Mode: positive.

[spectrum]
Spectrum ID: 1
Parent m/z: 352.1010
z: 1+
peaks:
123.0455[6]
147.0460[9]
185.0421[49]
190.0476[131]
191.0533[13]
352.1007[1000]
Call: Ion C14H19NNaO8+, likely [M+Na]+ of C14H19NO8; structure open. It comes off at 1.1 min.
Annotated peaks: 185.0421 C6H10NaO5+ | 190.0476 C8H9NNaO3+ | 352.1007 C14H19NNaO8+ precursor
Chance of each structure for C14H19NO8 [M+Na]+: 0.10 Lithospermoside, N#CC=C1C=CC(O)C(O)C1OC1OC(CO)C(O)C(O)C1O | 0.90 not listed

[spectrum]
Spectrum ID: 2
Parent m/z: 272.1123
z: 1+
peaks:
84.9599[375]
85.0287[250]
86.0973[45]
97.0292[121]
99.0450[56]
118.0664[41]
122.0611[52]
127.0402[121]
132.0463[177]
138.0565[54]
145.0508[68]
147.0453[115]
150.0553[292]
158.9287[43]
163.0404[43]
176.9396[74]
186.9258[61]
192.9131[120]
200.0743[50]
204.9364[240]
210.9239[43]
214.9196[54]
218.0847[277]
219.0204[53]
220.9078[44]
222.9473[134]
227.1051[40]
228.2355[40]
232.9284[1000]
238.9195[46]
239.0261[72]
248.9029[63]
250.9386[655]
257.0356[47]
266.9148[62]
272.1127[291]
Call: By mass alone: 99.0450 C5H7O2+, 97.0292 C5H5O2+, 85.0287 C4H5O2+. It comes off at 1.2 min.

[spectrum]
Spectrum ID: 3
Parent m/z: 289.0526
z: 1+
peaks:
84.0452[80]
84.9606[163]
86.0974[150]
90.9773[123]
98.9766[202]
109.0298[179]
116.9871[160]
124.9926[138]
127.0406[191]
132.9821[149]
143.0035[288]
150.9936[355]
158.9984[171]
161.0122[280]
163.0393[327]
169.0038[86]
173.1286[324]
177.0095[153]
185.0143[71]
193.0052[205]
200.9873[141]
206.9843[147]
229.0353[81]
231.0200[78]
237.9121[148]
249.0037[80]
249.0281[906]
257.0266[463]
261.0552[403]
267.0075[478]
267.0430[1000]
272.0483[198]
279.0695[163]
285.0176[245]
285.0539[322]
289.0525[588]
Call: Reads as iron adduct ion (FeC11H20NO2Cl+). It comes off at 1.0 min.

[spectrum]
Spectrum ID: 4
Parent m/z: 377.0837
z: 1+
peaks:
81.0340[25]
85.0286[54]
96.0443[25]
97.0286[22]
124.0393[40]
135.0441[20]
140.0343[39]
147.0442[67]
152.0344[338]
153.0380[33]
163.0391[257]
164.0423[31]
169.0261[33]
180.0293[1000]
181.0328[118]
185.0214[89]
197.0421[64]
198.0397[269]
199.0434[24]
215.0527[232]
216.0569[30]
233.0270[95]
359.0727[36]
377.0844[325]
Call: Tentative composition C16H18NaO9+. Much of the strong signal is not assigned to this ion. It comes off at 1.0 min.

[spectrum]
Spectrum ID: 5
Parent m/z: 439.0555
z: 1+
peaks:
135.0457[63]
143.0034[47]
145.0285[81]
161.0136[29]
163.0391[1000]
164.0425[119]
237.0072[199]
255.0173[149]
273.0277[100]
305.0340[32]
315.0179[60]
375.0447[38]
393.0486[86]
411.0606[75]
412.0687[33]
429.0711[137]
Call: Reads as calcium adduct ion (CaC17H19O11+). It comes off at 1.1 min.

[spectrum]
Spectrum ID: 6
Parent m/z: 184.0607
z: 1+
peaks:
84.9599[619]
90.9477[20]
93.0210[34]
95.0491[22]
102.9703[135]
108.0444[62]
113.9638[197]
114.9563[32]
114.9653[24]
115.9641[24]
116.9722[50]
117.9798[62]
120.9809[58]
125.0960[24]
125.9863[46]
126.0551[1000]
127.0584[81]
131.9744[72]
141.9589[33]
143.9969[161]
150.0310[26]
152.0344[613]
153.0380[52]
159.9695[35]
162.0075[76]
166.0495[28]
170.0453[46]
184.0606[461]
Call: Ion C8H10NO4+, likely [M+H]+ of C8H9NO4; structure open. It comes off at 1.1 min.
Annotated peaks: 108.0444 C6H6NO+ | 126.0551 C6H8NO2+ | 152.0344 C7H6NO3+ | 170.0453 C7H8NO4+ | 184.0606 C8H10NO4+ precursor

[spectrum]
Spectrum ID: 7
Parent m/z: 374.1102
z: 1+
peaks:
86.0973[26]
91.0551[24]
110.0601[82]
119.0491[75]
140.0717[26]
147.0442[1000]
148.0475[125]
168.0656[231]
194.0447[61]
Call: Tentative composition C15H20NO10+. This scan alone may not settle the call. It comes off at 1.2 min.
Annotated peaks: 110.0601 C6H8NO+ | 119.0491 C8H7O+ | 147.0442 C9H7O2+ | 168.0656 C8H10NO3+ | 194.0447 C9H8NO4+
Chance of each structure for C15H19NO10 [M+H]+: 0.45 DIMBOA + O-Hex, COc1ccc2c(c1)OC(OC1OC(CO)C(O)C(O)C1O)C(=O)N2O | 0.04 COc1ccc2c(c1)OC(O)C(=O)N2OC1OC(CO)C(O)C(O)C1O | 0.51 not listed

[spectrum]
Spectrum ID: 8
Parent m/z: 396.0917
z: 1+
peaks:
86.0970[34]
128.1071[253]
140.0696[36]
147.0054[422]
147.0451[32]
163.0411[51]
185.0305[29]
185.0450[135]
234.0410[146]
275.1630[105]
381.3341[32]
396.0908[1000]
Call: Ion C15H19NNaO10+, likely [M+Na]+ of C15H19NO10; structure open. This scan alone may not settle the call. It comes off at 1.2 min.
Annotated peaks: 86.0970 C5H12N+ | 128.1071 C7H14NO+ | 147.0054 C6H4NaO3+ | 147.0451 C9H7O2+ | 185.0450 C8H9O5+ | 234.0410 C11H8NO5+ | 396.0908 C15H19NNaO10+ precursor
Chance of each structure for C15H19NO10 [M+Na]+: 0.35 DIMBOA + O-Hex, COc1ccc2c(c1)OC(OC1OC(CO)C(O)C(O)C1O)C(=O)N2O | 0.05 COC(=O)CC(C=CC(=O)O)=C(C#N)OC1OC(CO)C(O)C(O)C1O | 0.60 not listed

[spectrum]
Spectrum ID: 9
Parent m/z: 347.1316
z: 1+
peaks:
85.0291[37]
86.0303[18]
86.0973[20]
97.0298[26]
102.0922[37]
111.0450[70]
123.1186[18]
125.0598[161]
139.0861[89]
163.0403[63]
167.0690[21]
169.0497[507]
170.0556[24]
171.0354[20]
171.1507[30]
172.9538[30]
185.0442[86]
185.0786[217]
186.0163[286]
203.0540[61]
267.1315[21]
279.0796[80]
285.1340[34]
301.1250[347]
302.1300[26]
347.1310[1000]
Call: Ion C13H24NaO9+, likely [M+Na]+ of C13H24O9; structure open. This scan alone may not settle the call. It comes off at 1.0 min.
Annotated peaks: 85.0291 C4H5O2+ | 111.0450 C6H7O2+ | 125.0598 C7H9O2+ | 169.0497 C8H9O4+ | 185.0442 C8H9O5+ | 185.0786 C7H14NaO4+ | 186.0163 C7H6O6+• | 203.0540 C8H11O6+ | 301.1250 C12H22NaO7+ | 347.1310 C13H24NaO9+ precursor

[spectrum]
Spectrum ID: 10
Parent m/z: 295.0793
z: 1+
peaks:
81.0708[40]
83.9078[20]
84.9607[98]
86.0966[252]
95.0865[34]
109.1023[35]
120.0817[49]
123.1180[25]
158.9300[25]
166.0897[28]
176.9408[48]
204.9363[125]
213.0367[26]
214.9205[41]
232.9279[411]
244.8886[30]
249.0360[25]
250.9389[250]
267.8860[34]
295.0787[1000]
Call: Reads as inorganic or metal-containing ion. It comes off at 1.2 min.

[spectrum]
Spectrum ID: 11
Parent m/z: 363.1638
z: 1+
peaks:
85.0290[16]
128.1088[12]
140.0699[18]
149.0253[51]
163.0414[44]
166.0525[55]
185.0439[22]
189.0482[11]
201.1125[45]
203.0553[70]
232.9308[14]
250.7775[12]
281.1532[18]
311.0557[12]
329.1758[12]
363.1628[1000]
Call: Mass differences fit H2S to 329.1758, C6H10O5 to 201.1125. By mass alone: 85.0290 C4H5O2+. It comes off at 1.0 min.

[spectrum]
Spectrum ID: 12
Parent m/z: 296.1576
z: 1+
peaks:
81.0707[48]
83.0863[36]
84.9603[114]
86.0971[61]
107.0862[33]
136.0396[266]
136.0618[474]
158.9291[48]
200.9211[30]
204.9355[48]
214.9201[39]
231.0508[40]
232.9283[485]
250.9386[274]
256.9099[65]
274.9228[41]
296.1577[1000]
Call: Tentative composition C12H23N3NaO4+. Another ion of the same compound would help confirm this. It comes off at 1.1 min.

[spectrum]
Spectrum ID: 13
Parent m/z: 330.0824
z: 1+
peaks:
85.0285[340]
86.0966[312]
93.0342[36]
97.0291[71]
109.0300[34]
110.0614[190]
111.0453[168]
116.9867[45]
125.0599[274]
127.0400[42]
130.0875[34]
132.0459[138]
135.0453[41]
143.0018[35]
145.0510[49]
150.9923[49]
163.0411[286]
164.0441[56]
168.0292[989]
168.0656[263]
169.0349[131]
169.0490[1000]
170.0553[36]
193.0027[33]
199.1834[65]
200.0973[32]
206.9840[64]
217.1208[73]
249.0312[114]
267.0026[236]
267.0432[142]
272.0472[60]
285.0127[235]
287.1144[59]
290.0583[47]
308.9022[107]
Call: Tentative composition C13H16NO9+. It comes off at 1.0 min.
Annotated peaks: 85.0285 C4H5O2+ | 86.0966 C5H12N+ | 97.0291 C5H5O2+ | 125.0599 C7H9O2+ | 127.0400 C6H7O3+ | 168.0292 C7H6NO4+ | 168.0656 C8H10NO3+ | 169.0490 C8H9O4+

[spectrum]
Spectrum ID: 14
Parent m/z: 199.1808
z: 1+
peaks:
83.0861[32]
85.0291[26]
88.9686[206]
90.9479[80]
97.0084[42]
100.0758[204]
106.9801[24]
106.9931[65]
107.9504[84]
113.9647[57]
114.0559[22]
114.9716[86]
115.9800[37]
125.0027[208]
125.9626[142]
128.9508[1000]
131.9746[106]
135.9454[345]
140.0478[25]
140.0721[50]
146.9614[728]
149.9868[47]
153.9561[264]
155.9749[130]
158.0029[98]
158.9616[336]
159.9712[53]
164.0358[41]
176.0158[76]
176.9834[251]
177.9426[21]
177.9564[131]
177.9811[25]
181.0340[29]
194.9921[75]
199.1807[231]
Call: Tentative composition C11H23N2O+. The call may need more than this one scan. Much of the strong signal is not assigned to this ion. It comes off at 1.2 min.

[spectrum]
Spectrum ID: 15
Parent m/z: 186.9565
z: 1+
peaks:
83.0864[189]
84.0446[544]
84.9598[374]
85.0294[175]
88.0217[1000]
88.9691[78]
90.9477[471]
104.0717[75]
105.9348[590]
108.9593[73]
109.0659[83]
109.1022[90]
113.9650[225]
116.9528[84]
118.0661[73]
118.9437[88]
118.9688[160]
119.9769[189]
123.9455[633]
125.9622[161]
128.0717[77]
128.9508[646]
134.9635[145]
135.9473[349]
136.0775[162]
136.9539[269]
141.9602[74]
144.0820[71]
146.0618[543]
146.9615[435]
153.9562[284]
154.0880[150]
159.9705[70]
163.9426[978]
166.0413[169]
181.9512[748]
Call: Reads as inorganic or metal-containing ion. It comes off at 1.2 min.

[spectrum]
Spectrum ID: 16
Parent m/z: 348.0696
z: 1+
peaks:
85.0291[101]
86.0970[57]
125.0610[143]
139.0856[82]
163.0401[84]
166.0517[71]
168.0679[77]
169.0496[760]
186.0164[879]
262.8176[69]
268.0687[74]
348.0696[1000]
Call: Ion C14H15NNaO8+, likely [M+Na]+ of C14H15NO8; structure open. Another ion of the same compound would help confirm this. It comes off at 1.1 min.
Annotated peaks: 85.0291 C4H5O2+ | 169.0496 C8H9O4+ | 186.0164 C8H5NNaO3+ | 348.0696 C14H15NNaO8+ precursor

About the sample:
Species: Zea mays with Bacillus subtilis
MS platform: Q-Exactive
Preparation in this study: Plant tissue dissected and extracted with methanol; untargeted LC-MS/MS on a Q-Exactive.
Extract: methanol
Treatment: Bacillus subtilis inoculation
Material: corn plant tissue
Study: Corn-Bacillus Interaction V
Accession: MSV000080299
